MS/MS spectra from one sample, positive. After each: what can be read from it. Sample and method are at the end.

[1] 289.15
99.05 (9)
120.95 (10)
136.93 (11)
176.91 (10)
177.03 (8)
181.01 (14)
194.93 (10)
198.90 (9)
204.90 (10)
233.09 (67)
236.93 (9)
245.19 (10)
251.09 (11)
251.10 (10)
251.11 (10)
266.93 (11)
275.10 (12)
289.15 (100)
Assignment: The ion is C12H27NaO4P+. Another ion of the same compound would help confirm this. Eluted at 5.8 min.

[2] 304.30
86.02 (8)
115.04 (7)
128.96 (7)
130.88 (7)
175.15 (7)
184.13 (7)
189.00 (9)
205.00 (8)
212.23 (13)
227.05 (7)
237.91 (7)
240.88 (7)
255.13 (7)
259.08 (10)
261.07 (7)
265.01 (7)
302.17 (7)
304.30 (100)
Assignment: Tentative composition C21H38N+. Eluted at 0.8 min.

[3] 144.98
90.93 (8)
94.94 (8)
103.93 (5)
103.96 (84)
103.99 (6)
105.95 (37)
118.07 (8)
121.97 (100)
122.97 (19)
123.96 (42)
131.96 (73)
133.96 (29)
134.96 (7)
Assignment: Likely inorganic or metal-containing ion. (p = 0.80). Eluted at 8.9 min.

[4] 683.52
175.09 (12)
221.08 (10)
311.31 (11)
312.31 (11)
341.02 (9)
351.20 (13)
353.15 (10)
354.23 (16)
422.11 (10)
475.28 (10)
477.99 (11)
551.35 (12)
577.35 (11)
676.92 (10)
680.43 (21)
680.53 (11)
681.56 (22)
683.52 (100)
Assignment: Tentative composition C38H71N2O8+. Another ion of the same compound would help confirm this. Eluted at 9.7 min.

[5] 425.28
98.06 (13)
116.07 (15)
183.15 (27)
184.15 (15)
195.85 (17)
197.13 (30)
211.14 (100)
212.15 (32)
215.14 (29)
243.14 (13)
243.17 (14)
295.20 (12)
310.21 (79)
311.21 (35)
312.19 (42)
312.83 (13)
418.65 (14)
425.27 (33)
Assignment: Tentative composition C21H37N4O5+. (p = 0.58). Eluted at 2.7 min.

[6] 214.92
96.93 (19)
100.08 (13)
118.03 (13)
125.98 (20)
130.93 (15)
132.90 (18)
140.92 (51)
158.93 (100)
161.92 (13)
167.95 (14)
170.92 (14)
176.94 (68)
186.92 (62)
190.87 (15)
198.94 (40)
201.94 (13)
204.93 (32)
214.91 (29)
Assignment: Likely inorganic or metal-containing ion. This scan alone may not settle the call. (p = 0.69). Eluted at 10.0 min.

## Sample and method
Organism: Bacillus subtilis
MS platform: maXis
Medium: LB
Title: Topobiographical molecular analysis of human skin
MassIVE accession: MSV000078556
